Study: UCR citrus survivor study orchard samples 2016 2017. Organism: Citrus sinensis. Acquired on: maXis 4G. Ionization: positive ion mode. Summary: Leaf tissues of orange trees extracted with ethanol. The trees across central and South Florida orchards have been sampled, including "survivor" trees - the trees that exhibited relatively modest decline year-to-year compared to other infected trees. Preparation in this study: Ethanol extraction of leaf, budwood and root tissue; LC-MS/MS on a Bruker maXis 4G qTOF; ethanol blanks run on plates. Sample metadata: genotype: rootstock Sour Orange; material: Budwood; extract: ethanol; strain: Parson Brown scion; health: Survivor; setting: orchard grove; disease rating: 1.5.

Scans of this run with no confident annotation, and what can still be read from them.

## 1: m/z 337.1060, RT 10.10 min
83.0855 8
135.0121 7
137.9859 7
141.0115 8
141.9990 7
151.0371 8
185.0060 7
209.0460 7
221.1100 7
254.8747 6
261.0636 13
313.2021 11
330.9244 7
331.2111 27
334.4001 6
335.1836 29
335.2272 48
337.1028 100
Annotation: Ion formula probably C18H18NaO5+. This scan alone may not settle the call.

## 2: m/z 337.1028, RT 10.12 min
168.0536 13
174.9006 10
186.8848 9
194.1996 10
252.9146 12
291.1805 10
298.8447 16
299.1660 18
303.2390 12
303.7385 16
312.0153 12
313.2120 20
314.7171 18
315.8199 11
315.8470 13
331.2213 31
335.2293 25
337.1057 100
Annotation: Ion formula probably C18H18NaO5+. This scan alone may not settle the call. Some main peaks are unassigned, so the spectrum may be mixed.

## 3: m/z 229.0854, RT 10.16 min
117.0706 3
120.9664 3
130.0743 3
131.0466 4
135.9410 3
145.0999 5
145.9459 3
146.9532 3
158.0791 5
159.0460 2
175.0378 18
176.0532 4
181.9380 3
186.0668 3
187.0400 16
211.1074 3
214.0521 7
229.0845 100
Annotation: Composition C14H13O3+; not identified further.

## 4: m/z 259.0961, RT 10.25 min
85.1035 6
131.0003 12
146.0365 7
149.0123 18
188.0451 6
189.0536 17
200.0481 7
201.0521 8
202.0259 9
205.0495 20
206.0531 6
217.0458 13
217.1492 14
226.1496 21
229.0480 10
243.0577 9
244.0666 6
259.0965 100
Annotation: Ion formula probably C15H15O4+.

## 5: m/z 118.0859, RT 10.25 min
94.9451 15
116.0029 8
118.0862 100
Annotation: Composition C5H12NO2+; not identified further. This scan alone may not settle the call.

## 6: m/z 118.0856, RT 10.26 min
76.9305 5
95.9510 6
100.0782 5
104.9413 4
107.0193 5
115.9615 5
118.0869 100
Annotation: Ion formula probably C5H12NO2+.

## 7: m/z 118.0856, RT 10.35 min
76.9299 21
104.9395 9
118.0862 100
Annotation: Ion formula probably C5H12NO2+. This scan alone may not settle the call.

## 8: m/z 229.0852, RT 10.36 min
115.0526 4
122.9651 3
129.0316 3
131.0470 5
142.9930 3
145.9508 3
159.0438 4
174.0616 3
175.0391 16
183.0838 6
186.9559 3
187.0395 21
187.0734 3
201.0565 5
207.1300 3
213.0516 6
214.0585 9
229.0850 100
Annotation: Composition C14H13O3+; not identified further.

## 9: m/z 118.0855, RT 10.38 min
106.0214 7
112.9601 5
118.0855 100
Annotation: Composition C5H12NO2+; not identified further. This scan alone may not settle the call.

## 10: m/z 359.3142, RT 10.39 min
81.0690 15 C6H9+
83.0856 31 C6H11+
85.1036 18
97.1020 14 C7H13+
113.1327 8 C8H17+
123.1144 17
137.1341 12
151.1505 7
249.2606 8
267.2356 8
267.2689 100 C18H35O+ (loss of C3H8O3)
285.2786 10 C18H37O2+ (loss of C3H6O2)
293.9040 8
298.8540 7
341.3085 75
342.3053 11
344.3253 9
359.3174 9 C21H43O4+ precursor
Annotation: A weak lead: MG 18:0, C21H42O4, [M+H]+.

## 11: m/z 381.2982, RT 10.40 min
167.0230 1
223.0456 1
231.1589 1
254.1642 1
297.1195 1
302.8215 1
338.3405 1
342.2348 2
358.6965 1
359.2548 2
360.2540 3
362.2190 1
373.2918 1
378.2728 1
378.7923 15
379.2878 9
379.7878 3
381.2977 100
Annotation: Composition C21H42NaO4+; not identified further. This ion alone may not settle the call.

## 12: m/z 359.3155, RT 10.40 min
81.0680 12
83.0847 16 C6H11+
85.1019 16 C6H13+
95.0847 8 C7H11+
103.0801 5
109.1013 27 C8H13+
123.1171 11 C9H15+
137.1349 11
163.0676 4
165.1728 5
257.1551 5
267.2676 75 C18H35O+ (loss of C3H8O3)
268.2714 10
285.2745 13
303.2973 5
336.8768 4
341.3048 100 C21H41O3+ (loss of H2O)
359.3171 9 C21H43O4+ precursor
Annotation: Probably MG 18:0, C21H42O4, as [M+H]+.

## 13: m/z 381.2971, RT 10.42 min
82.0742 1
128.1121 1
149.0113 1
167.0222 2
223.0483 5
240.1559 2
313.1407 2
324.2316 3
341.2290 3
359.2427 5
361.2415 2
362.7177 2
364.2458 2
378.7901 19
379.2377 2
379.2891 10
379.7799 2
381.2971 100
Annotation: Ion formula probably C21H42NaO4+. This ion alone may not settle the call.

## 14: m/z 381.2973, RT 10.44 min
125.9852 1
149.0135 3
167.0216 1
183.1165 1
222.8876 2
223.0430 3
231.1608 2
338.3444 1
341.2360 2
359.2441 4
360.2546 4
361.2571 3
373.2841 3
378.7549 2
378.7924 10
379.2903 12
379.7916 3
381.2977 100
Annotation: Ion formula probably C21H42NaO4+. This ion alone may not settle the call.

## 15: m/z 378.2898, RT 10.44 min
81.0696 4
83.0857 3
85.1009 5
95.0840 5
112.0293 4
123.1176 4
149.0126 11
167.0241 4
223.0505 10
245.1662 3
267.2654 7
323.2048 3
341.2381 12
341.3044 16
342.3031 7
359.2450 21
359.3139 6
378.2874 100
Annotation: Formula: undetermined. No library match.

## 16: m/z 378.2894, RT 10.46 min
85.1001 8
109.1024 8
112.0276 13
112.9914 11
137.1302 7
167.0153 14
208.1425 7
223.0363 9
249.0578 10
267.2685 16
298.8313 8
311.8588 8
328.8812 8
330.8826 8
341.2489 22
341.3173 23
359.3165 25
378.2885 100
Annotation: Formula: undetermined. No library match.

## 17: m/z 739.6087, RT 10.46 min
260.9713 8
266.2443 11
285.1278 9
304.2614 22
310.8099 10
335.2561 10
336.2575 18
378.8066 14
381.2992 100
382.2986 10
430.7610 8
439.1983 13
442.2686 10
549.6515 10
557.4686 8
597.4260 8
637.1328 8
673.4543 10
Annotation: Composition C42H84NaO8+; not identified further. This scan alone may not settle the call.

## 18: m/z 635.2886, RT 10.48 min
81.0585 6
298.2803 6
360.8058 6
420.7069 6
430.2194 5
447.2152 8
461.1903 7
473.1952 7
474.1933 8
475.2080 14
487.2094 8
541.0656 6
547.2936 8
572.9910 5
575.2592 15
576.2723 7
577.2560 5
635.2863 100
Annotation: Ion formula probably C37H39N4O6+. This scan alone may not settle the call.

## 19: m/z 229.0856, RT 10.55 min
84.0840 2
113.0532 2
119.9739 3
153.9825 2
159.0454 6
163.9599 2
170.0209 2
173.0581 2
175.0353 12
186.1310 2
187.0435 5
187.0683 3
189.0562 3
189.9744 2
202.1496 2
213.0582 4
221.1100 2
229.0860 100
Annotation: Ion formula probably C14H13O3+.

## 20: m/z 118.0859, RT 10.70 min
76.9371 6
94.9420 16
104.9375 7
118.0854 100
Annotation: Ion formula probably C5H12NO2+.

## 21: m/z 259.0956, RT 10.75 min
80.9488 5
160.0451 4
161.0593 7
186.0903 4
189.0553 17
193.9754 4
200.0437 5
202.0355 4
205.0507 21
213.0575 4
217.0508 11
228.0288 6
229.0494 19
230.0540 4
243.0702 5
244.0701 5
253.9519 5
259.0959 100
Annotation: C15H15O4+; most likely C15H14O4 as [M+H]+. No structure assigned.

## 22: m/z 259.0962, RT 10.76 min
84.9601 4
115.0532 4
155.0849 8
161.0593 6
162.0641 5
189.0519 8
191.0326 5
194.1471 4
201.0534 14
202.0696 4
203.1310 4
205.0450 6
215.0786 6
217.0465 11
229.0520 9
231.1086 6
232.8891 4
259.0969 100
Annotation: Ion formula probably C15H15O4+.

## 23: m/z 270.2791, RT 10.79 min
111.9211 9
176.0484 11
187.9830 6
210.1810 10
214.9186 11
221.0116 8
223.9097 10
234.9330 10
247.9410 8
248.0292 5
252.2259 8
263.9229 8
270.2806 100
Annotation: Composition C17H36NO+; not identified further. This scan alone may not settle the call.

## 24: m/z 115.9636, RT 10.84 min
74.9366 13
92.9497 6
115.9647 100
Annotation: Likely inorganic or metal-containing ion. This scan alone may not settle the call.

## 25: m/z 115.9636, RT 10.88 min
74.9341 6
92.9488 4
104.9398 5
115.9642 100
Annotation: Likely inorganic or metal-containing ion. This scan alone may not settle the call.
